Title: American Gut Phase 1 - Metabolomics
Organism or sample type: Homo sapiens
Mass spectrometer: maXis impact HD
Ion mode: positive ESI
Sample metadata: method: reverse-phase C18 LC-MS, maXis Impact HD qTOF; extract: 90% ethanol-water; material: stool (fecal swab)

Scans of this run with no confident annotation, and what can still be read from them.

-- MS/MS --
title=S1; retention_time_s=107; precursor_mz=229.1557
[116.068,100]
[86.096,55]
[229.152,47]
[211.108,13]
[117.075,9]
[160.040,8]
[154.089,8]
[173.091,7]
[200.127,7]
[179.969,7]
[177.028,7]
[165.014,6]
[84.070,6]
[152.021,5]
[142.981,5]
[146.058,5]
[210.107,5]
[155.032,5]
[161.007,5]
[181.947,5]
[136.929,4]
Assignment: The ion is C11H21N2O3+. This scan alone may not settle the call. Some main peaks are unassigned, so the spectrum may be mixed.

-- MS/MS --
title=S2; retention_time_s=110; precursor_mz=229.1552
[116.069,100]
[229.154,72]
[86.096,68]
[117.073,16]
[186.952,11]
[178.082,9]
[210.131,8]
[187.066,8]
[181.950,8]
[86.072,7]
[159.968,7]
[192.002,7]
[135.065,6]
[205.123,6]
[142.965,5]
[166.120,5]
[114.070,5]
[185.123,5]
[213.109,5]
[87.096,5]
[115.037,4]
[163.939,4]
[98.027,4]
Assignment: Likely formula C11H20N2O3 ([M+H]+, ion C11H21N2O3+). This scan alone may not settle the call.
Annotated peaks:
  m/z 229.154 C11H21N2O3+ (precursor)
  m/z 116.069 C5H10NO2+
  m/z 86.096 C5H12N+
Structure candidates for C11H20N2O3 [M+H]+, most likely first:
  H-Ile-Pro-OH, CCC(C)C(N)C(=O)N1CCCC1C(=O)O (9%)
  Leucylproline, CC(C)CC(N)C(=O)N1CCCC1C(=O)O (7%)
  other (84%)

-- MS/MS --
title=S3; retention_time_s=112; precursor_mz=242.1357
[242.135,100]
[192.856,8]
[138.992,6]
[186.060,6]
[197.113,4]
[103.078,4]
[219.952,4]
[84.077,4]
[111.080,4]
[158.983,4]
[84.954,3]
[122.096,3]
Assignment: Best ion formula, uncertain: C10H21NNaO4+. Another ion of the same compound would help confirm this.

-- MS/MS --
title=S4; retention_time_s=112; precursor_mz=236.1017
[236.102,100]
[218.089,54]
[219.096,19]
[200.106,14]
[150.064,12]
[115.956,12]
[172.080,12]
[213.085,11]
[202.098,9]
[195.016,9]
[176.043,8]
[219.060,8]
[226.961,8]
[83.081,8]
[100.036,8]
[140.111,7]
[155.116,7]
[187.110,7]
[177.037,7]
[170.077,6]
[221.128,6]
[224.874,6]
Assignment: The ion is C11H14N3O3+. This scan alone may not settle the call.

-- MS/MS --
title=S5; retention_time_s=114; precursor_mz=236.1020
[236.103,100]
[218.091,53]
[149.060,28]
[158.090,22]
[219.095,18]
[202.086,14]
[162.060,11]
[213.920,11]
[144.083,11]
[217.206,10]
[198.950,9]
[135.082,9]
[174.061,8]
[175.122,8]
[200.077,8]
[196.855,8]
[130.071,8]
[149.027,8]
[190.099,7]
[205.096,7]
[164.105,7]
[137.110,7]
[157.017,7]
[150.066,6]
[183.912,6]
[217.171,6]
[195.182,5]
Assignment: Best ion formula, uncertain: C11H14N3O3+.

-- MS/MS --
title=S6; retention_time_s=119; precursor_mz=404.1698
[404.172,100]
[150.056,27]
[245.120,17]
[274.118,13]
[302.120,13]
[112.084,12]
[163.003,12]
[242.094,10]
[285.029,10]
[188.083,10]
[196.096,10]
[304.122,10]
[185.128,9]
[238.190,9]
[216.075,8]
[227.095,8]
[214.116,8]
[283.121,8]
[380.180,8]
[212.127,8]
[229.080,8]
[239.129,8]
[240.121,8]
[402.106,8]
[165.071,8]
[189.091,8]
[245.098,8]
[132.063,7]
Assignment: By mass alone: 132.063 C5H10NO3+.

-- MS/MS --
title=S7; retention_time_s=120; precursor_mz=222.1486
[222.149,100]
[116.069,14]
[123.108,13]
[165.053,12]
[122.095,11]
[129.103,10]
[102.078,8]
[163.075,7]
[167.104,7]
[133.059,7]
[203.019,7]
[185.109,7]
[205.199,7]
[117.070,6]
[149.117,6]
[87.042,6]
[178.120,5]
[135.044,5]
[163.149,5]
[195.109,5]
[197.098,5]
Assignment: Best ion formula, uncertain: C13H20NO2+. This scan alone may not settle the call.

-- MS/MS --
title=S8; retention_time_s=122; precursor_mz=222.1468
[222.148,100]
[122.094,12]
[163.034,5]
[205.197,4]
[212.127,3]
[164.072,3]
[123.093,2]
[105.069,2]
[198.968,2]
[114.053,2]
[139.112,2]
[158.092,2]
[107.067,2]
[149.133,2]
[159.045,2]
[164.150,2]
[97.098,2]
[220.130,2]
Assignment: Best ion formula, uncertain: C13H20NO2+. This scan alone may not settle the call.

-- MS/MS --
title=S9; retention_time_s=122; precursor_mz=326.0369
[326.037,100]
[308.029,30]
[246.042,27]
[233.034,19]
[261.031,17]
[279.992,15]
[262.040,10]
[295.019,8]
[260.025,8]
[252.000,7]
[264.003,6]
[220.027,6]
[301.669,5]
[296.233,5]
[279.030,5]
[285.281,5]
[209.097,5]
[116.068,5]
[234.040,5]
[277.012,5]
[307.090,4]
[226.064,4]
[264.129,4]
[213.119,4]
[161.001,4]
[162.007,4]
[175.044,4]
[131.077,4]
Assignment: Best ion formula, uncertain: C11H12N5O3S2+.
Annotated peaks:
  m/z 326.037 C11H12N5O3S2+ (precursor)
  m/z 279.992 C9H6N5O2S2+ loss of C2H6O
  m/z 260.025 C7H10N5O2S2+ loss of C4H2O
  m/z 246.042 C10H8N5OS+ loss of CH4O2S
  m/z 226.064 C9H12N3O2S+ loss of C2N2OS
  m/z 220.027 C8H6N5OS+
  m/z 161.001 C4H5N2O3S+

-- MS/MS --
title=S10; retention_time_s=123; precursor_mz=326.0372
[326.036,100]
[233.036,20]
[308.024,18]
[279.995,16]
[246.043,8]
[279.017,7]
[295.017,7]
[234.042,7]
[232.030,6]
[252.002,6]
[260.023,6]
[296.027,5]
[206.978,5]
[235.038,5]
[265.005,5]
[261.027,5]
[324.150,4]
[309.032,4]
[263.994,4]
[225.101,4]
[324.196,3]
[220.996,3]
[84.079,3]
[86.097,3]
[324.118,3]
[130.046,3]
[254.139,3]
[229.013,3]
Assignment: Likely Urothion, CSc1c(C(O)CO)sc2nc3nc(N)[nH]c(=O)c3nc12 (C11H11N5O3S2, [M+H]+).
Annotated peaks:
  m/z 326.036 C11H12N5O3S2+ (precursor)
  m/z 308.024 C11H10N5O2S2+ loss of H2O
  m/z 296.027 C10H10N5O2S2+ loss of CH2O
  m/z 246.043 C10H8N5OS+ loss of CH4O2S
Structure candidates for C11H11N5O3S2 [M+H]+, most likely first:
  Urothion, CSc1c(C(O)CO)sc2nc3nc(N)[nH]c(=O)c3nc12 (72%)
  other (28%)

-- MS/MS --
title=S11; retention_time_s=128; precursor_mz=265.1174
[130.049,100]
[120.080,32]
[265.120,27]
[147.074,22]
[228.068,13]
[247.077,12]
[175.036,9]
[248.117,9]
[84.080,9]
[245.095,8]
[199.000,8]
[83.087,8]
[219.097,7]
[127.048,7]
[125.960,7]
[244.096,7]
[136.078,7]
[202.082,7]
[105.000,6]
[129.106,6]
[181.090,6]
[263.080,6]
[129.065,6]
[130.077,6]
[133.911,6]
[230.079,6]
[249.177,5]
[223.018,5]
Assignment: [M+H]+ of C13H16N2O4; best candidate, uncertain: Phenylacetylglutamine, NC(=O)CCC(NC(=O)Cc1ccccc1)C(=O)O. Class: Carboxylic acids and derivatives.
Annotated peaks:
  m/z 230.079 C13H12NO3+ loss of H2O + NH3
  m/z 147.074 C5H11N2O3+
  m/z 130.049 C5H8NO3+
  m/z 129.065 C5H9N2O2+
  m/z 127.048 C5H7N2O2+
  m/z 120.080 C8H10N+
  m/z 84.080 C5H10N+
Structure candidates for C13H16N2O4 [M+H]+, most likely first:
  Phenylacetylglutamine, NC(=O)CCC(NC(=O)Cc1ccccc1)C(=O)O (56%)
  other (44%)

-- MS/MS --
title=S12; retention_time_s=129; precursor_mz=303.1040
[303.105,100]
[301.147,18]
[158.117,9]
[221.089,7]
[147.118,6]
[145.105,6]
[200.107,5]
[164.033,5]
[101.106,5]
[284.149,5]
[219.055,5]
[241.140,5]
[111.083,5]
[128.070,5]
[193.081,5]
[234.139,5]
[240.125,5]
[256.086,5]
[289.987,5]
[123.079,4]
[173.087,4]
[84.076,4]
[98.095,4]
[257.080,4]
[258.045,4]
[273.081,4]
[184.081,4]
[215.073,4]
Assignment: Mass differences fit C2H7N to 258.045. By mass alone: 101.106 C5H13N2+, 98.095 C6H12N+.

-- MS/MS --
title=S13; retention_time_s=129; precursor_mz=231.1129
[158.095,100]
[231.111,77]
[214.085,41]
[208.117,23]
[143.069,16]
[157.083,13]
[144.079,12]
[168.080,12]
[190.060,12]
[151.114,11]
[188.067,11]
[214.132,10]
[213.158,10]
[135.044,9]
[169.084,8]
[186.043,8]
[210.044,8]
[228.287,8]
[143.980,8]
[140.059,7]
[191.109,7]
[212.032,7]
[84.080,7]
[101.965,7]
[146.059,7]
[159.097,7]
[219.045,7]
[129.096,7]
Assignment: Likely formula C13H14N2O2 ([M+H]+, ion C13H15N2O2+).
Annotated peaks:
  m/z 231.111 C13H15N2O2+ (precursor)
  m/z 214.085 C13H12NO2+ loss of NH3
  m/z 168.080 C12H10N+ loss of CH5NO2
  m/z 158.095 C11H12N+ loss of C2H3NO2
  m/z 146.059 C9H8NO+ loss of C4H7NO
  m/z 144.079 C10H10N+ loss of C3H5NO2
  m/z 135.044 C8H7O2+ loss of C5H8N2
  m/z 84.080 C5H10N+
Structure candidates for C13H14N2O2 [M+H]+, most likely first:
  Tetrahydroharman-3-carboxylic acid, CC1NC(C(=O)O)Cc2c1[nH]c1ccccc21 (23%)
  other (77%)

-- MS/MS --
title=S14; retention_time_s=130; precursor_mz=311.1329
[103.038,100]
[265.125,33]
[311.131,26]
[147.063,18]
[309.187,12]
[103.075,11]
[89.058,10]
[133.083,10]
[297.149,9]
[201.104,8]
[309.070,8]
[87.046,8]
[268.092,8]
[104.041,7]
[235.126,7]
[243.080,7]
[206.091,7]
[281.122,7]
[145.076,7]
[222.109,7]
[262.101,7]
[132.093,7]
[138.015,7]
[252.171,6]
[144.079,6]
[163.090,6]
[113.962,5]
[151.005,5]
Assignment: Best ion formula, uncertain: C12H23O9+.
Annotated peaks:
  m/z 311.131 C12H23O9+ (precursor)
  m/z 281.122 C11H21O8+ loss of CH2O
  m/z 265.125 C11H21O7+ loss of CH2O2
  m/z 147.063 C6H11O4+
  m/z 103.075 C5H11O2+
  m/z 103.038 C4H7O3+
  m/z 89.058 C4H9O2+

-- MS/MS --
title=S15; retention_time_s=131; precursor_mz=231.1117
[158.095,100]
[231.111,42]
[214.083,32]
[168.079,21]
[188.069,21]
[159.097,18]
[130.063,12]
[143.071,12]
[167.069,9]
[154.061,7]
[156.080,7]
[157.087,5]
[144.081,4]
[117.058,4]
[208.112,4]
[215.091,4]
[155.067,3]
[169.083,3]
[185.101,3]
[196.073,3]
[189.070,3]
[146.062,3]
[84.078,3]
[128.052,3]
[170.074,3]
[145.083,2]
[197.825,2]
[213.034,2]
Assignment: Likely Tetrahydroharman-3-carboxylic acid, CC1NC(C(=O)O)Cc2c1[nH]c1ccccc21 (C13H14N2O2, [M+H]+).
Annotated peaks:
  m/z 231.111 C13H15N2O2+ (precursor)
  m/z 188.069 C11H10NO2+ loss of C2H5N
  m/z 168.079 C12H10N+ loss of CH5NO2
  m/z 158.095 C11H12N+ loss of C2H3NO2
  m/z 156.080 C11H10N+ loss of C2H5NO2
  m/z 144.081 C10H10N+ loss of C3H5NO2
  m/z 130.063 C9H8N+ indolylmethyl (quinolinium)
Structure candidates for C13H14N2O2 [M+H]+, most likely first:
  Tetrahydroharman-3-carboxylic acid, CC1NC(C(=O)O)Cc2c1[nH]c1ccccc21 (72%)
  other (28%)

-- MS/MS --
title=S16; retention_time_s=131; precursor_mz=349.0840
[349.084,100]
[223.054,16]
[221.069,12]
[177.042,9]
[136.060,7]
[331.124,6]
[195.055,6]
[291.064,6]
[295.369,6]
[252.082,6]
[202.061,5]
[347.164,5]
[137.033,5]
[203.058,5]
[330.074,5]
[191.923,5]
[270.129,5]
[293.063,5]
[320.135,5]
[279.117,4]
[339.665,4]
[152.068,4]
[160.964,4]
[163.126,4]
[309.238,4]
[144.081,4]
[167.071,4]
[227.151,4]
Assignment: Candidate ion formulas, none certain: C16H17N2O5S+ (score 0.24, explains 50%).

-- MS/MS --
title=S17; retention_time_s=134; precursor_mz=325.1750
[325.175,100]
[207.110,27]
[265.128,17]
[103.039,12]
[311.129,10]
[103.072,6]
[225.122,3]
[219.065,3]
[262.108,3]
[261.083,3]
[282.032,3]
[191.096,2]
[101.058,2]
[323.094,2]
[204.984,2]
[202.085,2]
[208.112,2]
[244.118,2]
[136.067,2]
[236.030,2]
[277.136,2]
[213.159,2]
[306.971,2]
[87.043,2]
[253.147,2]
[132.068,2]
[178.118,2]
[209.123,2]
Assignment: Likely formula C16H24N2O5 ([M+H]+, ion C16H25N2O5+). This scan alone may not settle the call.
Annotated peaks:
  m/z 325.175 C16H25N2O5+ (precursor)
  m/z 225.122 C11H17N2O3+
  m/z 213.159 C11H21N2O2+
  m/z 207.110 C11H15N2O2+
  m/z 103.039 C4H7O3+
  m/z 87.043 C4H7O2+

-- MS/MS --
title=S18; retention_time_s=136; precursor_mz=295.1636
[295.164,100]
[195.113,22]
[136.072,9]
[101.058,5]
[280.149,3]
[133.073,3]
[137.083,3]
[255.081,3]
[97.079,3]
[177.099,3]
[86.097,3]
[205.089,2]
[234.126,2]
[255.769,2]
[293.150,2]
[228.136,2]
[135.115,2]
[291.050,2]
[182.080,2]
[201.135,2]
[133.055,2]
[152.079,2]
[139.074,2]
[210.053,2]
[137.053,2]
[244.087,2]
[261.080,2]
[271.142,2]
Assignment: Likely formula C15H22N2O4 ([M+H]+, ion C15H23N2O4+). This scan alone may not settle the call.
Annotated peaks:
  m/z 295.164 C15H23N2O4+ (precursor)
  m/z 195.113 C10H15N2O2+
  m/z 182.080 C9H12NO3+
  m/z 139.074 C8H11O2+
  m/z 137.053 C3H9N2O4+
  m/z 135.115 C10H15+
  m/z 101.058 C5H9O2+
  m/z 86.097 C5H12N+

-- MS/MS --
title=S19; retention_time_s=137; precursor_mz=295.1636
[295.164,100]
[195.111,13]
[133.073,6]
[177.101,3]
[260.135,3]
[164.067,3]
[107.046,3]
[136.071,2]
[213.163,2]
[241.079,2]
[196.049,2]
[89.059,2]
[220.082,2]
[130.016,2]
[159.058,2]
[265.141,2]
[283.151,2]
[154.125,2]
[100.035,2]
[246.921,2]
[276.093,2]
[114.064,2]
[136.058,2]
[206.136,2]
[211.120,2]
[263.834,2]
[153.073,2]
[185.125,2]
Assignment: The ion is C15H23N2O4+. This scan alone may not settle the call.
